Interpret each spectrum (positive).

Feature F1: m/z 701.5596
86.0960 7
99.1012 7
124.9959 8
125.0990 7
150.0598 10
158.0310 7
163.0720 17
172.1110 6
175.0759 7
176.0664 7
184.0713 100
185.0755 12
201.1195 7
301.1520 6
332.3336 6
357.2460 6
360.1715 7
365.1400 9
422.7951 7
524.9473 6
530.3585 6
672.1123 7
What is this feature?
Composition C39H78N2O6P+; not identified further. Eluted at 7.1 min.

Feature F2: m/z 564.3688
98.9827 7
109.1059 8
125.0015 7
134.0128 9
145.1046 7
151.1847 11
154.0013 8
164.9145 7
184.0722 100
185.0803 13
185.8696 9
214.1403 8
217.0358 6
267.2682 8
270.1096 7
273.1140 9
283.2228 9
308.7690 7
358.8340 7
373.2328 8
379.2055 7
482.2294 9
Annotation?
Tentative composition C28H55NO8P+. A better scan would help confirm this. Eluted at 7.2 min.
Assigned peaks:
  185.0803: C9H13O4+
  267.2682: C18H35O+
  270.1096: C9H21NO6P+
  373.2328: C16H38O7P+

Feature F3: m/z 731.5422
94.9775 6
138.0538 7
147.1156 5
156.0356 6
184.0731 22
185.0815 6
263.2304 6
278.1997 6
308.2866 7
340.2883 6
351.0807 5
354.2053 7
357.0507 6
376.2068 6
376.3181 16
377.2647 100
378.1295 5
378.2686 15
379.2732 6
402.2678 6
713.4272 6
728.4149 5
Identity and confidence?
Composition C42H76NaO8+; not identified further. A better scan would help confirm this. Eluted at 7.9 min.
Assigned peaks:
  185.0815: C9H13O4+
  377.2647: C21H38NaO4+

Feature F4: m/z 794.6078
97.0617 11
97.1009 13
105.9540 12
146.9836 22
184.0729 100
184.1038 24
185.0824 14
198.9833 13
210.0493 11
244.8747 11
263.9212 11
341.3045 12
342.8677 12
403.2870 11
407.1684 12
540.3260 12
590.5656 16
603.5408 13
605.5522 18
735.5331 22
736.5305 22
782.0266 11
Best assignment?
Tentatively the lipid PC O-38:5 (C46H84NO7P, [M+H]+). A better scan would help confirm this. Eluted at 8.3 min.
Assigned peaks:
  97.1009: C7H13+
  146.9836: C4H4O4P+
  341.3045: C21H41O3+
  605.5522: C39H73O4+
  735.5331: C43H76O7P+
  736.5305: C42H75NO7P+

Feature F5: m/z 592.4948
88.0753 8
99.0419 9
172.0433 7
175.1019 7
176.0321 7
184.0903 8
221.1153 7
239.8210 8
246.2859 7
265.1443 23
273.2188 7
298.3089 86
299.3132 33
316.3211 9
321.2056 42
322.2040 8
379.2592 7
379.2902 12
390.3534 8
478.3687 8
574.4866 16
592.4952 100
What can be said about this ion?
Mass differences fit H2O to 574.4866. Low-mass fragments fit 88.0753 C4H10NO+. No formula scored well. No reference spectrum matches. Eluted at 8.4 min.

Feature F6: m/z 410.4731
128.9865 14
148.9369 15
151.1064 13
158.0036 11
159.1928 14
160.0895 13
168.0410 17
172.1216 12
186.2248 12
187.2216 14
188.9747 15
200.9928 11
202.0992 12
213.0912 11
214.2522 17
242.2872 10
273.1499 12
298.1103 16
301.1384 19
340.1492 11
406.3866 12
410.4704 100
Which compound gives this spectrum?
Tentative composition C28H60N+. A better scan would help confirm this. Some main peaks are unassigned, so the spectrum may be mixed. Eluted at 9.8 min.

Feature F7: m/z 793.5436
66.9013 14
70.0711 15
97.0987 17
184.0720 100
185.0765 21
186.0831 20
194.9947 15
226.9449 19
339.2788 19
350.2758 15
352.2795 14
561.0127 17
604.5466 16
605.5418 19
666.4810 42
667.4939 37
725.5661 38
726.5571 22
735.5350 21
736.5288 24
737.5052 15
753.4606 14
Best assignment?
No formula scored well. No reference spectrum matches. Eluted at 9.8 min.

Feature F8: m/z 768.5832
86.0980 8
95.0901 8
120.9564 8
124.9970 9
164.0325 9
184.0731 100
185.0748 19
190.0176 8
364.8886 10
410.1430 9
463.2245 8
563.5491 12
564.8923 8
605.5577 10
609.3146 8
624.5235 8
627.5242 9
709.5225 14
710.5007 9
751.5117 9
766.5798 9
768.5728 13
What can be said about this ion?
Tentatively the lipid PC O-36:4 (C44H82NO7P, [M+H]+). A better scan would help confirm this. Eluted at 10.0 min.

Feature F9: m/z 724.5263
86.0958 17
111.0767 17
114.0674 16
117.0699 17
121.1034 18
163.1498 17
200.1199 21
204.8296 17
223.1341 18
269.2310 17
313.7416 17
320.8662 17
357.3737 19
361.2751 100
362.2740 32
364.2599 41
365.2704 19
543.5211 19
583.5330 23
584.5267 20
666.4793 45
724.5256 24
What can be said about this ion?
Tentative composition C41H75NO7P+. Eluted at 10.5 min.

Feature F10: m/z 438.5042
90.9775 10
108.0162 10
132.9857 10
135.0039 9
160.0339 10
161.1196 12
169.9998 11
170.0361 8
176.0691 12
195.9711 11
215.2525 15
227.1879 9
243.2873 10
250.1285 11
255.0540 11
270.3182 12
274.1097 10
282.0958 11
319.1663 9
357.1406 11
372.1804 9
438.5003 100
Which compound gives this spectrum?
Tentative composition C30H64N+. A better scan would help confirm this. Eluted at 10.8 min.

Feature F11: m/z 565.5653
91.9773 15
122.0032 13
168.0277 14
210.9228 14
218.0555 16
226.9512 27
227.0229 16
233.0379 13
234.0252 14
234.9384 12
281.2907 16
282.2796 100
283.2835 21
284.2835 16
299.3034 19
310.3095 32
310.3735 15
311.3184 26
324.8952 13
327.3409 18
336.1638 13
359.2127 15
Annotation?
Tentative composition C36H73N2O2+. Some main peaks are unassigned, so the spectrum may be mixed. Eluted at 11.4 min.

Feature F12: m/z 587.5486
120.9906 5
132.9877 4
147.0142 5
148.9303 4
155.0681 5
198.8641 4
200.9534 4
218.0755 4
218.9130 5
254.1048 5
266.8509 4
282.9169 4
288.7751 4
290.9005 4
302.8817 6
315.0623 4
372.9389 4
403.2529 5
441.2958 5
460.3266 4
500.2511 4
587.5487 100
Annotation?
Composition C36H72N2NaO2+; not identified further. This ion alone may not settle the call. Eluted at 11.9 min.

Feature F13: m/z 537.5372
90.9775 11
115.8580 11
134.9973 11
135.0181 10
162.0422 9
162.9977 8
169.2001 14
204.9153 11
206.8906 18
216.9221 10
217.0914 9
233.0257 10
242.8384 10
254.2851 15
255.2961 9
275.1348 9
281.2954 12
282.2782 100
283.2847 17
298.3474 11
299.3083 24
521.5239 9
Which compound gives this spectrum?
Tentative composition C34H69N2O2+. A better scan would help confirm this. Eluted at 12.3 min.
Structure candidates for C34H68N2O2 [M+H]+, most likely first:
  N-[2-(hexadecanoylamino)ethyl]hexadecanamide, CCCCCCCCCCCCCCCC(=O)NCCNC(=O)CCCCCCCCCCCCCCC, p=0.24
  not listed, p=0.76
Assigned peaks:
  254.2851: C17H36N+
  281.2954: C18H37N2+
  282.2782: C18H36NO+
  298.3474: C20H44N+

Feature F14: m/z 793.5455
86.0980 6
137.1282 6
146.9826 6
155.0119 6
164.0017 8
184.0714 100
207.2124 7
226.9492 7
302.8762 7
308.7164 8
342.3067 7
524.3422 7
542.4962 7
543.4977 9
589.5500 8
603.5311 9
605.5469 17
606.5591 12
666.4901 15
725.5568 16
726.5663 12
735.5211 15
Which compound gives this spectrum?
Tentative composition C44H78N2O8P+. Eluted at 13.3 min.

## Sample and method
Organism or sample type: Homo sapiens
MS platform: maXis
Material: sputum
Method: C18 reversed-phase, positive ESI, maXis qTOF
Study: Cross Sectional CF Sputum Samples
